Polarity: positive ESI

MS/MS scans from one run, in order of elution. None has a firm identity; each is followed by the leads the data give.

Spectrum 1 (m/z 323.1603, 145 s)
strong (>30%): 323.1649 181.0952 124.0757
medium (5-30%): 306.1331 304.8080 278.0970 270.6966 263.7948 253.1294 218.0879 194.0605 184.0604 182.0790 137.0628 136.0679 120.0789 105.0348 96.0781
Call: Best ion formula, uncertain: C16H23N2O5+.
Peak assignments: 124.0757 C7H10NO+; 184.0604 C8H10NO4+; 194.0605 C13H8NO+; 253.1294 C13H19NO4+•; 306.1331 C16H20NO5+

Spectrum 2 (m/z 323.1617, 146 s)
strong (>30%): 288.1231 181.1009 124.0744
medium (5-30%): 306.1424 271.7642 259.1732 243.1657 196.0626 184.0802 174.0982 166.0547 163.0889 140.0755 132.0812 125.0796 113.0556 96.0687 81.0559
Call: Best ion formula, uncertain: C16H23N2O5+. This scan alone may not settle the call.

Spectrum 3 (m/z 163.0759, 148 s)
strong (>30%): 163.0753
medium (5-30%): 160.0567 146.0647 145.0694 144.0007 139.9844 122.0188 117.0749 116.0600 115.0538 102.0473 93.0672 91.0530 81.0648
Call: C10H11O2+; most likely C10H10O2 as [M+H]+. No structure assigned.

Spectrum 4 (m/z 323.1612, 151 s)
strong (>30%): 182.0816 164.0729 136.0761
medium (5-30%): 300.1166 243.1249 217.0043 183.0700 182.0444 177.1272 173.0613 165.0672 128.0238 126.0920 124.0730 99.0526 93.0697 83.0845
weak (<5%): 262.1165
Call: C16H23N2O5+; most likely C16H22N2O5 as [M+H]+. No structure assigned.
Peak assignments: 83.0845 C6H11+; 93.0697 C7H9+; 126.0920 C7H12NO+; 136.0761 C8H10NO+; 177.1272 C12H17O+; 182.0444 C8H8NO4+; 182.0816 C9H12NO3+

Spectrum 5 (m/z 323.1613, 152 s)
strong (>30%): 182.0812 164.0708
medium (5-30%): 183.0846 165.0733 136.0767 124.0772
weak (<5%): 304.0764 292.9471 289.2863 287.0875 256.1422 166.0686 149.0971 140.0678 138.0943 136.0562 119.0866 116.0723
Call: Best ion formula, uncertain: C16H23N2O5+. This scan alone may not settle the call.
Peak assignments: 164.0708 C9H10NO2+; 182.0812 C9H12NO3+

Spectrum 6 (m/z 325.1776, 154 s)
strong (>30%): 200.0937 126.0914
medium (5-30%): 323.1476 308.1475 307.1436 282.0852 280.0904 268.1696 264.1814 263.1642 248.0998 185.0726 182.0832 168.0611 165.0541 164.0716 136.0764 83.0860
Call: Best ion formula, uncertain: C16H25N2O5+. This scan alone may not settle the call.
Peak assignments: 83.0860 C6H11+; 126.0914 C7H12NO+; 136.0764 C8H10NO+; 164.0716 C9H10NO2+; 165.0541 C9H9O3+; 308.1475 C16H22NO5+

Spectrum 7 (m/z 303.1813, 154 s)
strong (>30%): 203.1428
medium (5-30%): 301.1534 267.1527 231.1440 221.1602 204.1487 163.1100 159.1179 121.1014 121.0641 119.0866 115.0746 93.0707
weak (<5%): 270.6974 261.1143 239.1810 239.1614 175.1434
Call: C15H27O6+; most likely C15H26O6 as [M+H]+. No structure assigned. Likely class: Prenol lipids. This scan alone may not settle the call.
Peak assignments: 93.0707 C7H9+; 115.0746 C6H11O2+; 121.0641 C8H9O+; 121.1014 C9H13+; 203.1428 C14H19O+

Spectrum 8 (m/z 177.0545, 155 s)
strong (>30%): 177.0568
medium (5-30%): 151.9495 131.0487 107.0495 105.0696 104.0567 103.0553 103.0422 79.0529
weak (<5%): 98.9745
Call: Losses from the precursor: CH2O2 to 131.0487. Fragments with one fitting formula: 107.0495 C7H7O+, 105.0696 C8H9+. Formula: undetermined. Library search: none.

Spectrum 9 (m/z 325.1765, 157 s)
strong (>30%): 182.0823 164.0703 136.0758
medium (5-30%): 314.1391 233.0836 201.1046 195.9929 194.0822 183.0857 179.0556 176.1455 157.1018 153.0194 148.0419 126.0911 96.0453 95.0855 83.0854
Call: C16H25N2O5+; most likely C16H24N2O5 as [M+H]+. No structure assigned. This scan alone may not settle the call.
Peak assignments: 83.0854 C6H11+; 95.0855 C7H11+; 96.0453 C5H6NO+; 126.0911 C7H12NO+; 136.0758 C8H10NO+; 157.1018 C12H13+; 164.0703 C9H10NO2+; 194.0822 C10H12NO3+

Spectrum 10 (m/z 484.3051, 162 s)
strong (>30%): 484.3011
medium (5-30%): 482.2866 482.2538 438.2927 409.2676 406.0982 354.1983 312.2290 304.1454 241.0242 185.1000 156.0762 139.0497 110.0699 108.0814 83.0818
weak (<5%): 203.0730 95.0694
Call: Fragments with one fitting formula: 156.0762 C6H10N3O2+, 139.0497 C6H7N2O2+, 108.0814 C7H10N+. Formula: undetermined. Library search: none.

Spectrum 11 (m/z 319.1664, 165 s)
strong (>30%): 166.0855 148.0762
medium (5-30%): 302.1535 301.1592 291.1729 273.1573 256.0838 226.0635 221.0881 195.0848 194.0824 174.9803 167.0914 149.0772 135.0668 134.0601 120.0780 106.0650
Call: C17H23N2O4+; most likely C17H22N2O4 as [M+H]+. No structure assigned.
Peak assignments: 106.0650 C7H8N+; 134.0601 C8H8NO+; 135.0668 C8H9NO+•; 148.0762 C9H10NO+; 166.0855 C9H12NO2+

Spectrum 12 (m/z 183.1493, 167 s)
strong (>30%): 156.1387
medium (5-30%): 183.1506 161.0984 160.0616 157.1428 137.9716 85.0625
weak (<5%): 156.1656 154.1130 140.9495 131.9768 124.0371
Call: C10H19N2O+; most likely C10H18N2O as [M+H]+. No structure assigned. This scan alone may not settle the call.
Peak assignments: 156.1387 C9H18NO+; 183.1506 C10H19N2O+ (precursor)

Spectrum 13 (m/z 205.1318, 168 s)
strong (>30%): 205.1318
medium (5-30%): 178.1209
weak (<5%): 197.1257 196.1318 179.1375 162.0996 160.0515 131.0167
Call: The ion is C10H18N2NaO+. This scan alone may not settle the call.
Peak assignments: 178.1209 C9H17NNaO+; 205.1318 C10H18N2NaO+ (precursor)

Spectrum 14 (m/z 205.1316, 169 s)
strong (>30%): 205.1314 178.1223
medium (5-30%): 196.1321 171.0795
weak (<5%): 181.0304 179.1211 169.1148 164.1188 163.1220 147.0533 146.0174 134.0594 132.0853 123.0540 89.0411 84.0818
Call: The ion is C10H18N2NaO+. This scan alone may not settle the call.

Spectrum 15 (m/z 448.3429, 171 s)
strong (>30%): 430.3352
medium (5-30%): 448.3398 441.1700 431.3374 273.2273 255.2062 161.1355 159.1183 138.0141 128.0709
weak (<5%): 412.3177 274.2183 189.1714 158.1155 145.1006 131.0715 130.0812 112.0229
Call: The ion is C27H46NO4+. This scan alone may not settle the call.

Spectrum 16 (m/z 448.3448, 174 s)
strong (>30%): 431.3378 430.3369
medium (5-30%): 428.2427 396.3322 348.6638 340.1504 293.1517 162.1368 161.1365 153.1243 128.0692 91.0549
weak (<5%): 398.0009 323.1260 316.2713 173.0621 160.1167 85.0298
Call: The ion is C27H46NO4+. This scan alone may not settle the call.

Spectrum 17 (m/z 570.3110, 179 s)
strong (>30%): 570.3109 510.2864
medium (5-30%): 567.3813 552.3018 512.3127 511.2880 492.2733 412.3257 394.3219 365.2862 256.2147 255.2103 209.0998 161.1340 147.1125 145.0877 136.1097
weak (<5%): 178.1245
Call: Best ion formula, uncertain: C29H48NO8S+. This scan alone may not settle the call.
Peak assignments: 145.0877 C10H11N+•; 209.0998 C12H17OS+; 255.2103 C19H27+; 365.2862 C23H41OS+; 394.3219 C28H42O+•; 510.2864 C27H44NO6S+; 512.3127 C28H48O6S+•; 552.3018 C29H46NO7S+; 570.3109 C29H48NO8S+ (precursor)

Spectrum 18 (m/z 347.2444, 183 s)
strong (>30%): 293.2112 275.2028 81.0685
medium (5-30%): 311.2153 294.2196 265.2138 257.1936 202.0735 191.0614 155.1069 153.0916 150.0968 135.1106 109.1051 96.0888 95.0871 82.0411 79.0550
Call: The ion is C18H35O6+. This scan alone may not settle the call.

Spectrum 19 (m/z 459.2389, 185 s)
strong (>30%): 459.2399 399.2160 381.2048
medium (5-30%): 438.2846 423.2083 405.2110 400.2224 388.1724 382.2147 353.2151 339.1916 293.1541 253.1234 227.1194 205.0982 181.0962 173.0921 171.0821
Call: Best ion formula, uncertain: C26H35O7+.
Peak assignments: 253.1234 C17H17O2+; 293.1541 C20H21O2+; 381.2048 C24H29O4+; 382.2147 C24H30O4+•; 399.2160 C24H31O5+; 400.2224 C24H32O5+•; 459.2399 C26H35O7+ (precursor)

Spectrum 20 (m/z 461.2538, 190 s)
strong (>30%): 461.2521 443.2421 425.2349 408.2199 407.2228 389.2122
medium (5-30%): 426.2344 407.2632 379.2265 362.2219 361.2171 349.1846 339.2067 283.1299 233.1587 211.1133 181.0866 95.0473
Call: Best ion formula, uncertain: C26H37O7+.

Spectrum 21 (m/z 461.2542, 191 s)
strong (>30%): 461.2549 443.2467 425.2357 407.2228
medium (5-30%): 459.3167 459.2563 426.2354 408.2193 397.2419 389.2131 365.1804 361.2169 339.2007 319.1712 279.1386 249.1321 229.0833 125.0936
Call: Best ion formula, uncertain: C26H37O7+. This scan alone may not settle the call.

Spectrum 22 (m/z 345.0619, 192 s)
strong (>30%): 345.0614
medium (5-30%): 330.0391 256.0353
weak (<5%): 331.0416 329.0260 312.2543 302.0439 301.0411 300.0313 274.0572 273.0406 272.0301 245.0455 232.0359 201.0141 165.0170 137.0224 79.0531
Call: The ion is C17H13O8+. This scan alone may not settle the call.

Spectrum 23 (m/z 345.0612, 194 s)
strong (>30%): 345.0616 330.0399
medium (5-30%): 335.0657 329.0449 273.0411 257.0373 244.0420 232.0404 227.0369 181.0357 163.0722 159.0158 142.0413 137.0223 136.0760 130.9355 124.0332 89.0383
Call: The ion is C17H13O8+. This scan alone may not settle the call.

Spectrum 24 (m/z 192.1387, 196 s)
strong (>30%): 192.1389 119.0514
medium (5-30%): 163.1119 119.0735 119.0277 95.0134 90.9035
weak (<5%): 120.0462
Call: Best ion formula, uncertain: C12H18NO+.

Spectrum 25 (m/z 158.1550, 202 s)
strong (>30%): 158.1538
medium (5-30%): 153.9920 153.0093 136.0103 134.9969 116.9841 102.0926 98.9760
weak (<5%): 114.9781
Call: Best ion formula, uncertain: C9H20NO+. This scan alone may not settle the call.
